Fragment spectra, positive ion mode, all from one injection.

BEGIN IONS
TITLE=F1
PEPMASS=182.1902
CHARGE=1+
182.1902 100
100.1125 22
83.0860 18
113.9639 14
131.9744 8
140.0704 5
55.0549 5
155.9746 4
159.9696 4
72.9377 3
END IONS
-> The ion is C12H24N+. This scan alone may not settle the call. RT 192 s.

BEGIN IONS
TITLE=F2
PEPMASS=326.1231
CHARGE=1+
266.1021 100 C13H16NO5+ loss of C2H4O2
248.0916 86 C13H14NO4+ loss of C2H6O3
74.0971 49 C4H12N+
206.0811 49 C11H12NO3+ loss of C4H8O4
162.0907 36
308.1127 24 C15H18NO6+ loss of H2O
114.0913 17 C6H12NO+
290.1023 16 C15H16NO5+ loss of 2 H2O
262.1082 16 C14H16NO4+ loss of CH2O2 + H2O
234.1120 13
END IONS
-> Likely formula C15H19NO7 ([M+H]+, ion C15H20NO7+). Estimated probability 0.84. RT 192 s.

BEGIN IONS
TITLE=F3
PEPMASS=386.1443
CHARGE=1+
114.0916 100
74.0970 38
128.0708 14
96.0813 11
241.1544 10
217.9253 7
224.1279 6 C12H18NO3+ loss of C5H6O6
227.1753 5
100.0761 5
111.0444 5 C6H7O2+
END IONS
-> Best ion formula, uncertain: C17H24NO9+. This scan alone may not settle the call. Estimated probability 0.80. RT 193 s.

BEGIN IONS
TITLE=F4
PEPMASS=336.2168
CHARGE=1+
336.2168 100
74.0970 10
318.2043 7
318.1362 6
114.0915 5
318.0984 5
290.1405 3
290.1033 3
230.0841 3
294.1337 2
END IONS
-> Best ion formula, uncertain: C19H30NO4+. RT 193 s.

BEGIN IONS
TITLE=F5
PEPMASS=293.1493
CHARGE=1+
293.1498 100 precursor
124.0757 51 C7H10NO+ loss of C8H11NO3
159.0804 15 C11H11O+ loss of C4H10N2O3
248.1274 15
275.1374 14
187.1120 14 C13H15O+ loss of C2H6N2O3
201.0910 12 C13H13O2+ loss of C2H8N2O2
247.0997 12
173.0970 11 C12H13O+ loss of C3H8N2O3
114.0915 11 C6H12NO+ loss of C9H9NO3
END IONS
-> Likely formula C15H20N2O4 ([M+H]+, ion C15H21N2O4+). Estimated probability 0.83. RT 195 s.

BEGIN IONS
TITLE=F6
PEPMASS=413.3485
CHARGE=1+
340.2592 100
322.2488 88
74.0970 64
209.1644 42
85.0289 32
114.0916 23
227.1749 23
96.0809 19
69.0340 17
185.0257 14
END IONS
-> The ion is C22H45N4O3+. This scan alone may not settle the call. RT 195 s.

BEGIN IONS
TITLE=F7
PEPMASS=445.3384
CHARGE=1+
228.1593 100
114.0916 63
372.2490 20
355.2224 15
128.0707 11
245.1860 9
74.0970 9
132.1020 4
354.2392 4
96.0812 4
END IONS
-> By mass alone: 128.0707 C6H10NO2+, 114.0916 C6H12NO+, 74.0970 C4H12N+. Formula candidates: C22H45N4O5+ (80% of fragment height). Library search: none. RT 196 s.

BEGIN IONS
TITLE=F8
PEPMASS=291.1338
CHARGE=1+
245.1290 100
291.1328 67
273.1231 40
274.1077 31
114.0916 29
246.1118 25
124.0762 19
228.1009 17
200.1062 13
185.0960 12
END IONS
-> Losses from the precursor: NH3 to 274.1077, H2O to 273.1231, CH3NO to 246.1118, CH2O2 to 245.1290. By mass alone: 124.0762 C7H10NO+, 114.0916 C6H12NO+. No confident formula. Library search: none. RT 197 s.

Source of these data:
Source given for the study: environmental samples
MS platform: Q Exactive
Setting: shipboard incubation experiment
Depth: 5m
Method: LC-MS/MS positive mode, Q Exactive
Time: start (T0)
Material: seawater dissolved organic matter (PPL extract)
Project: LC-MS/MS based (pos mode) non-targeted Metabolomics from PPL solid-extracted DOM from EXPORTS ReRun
Tags: dom, EXPORTS, Marine Metabolomics
Repository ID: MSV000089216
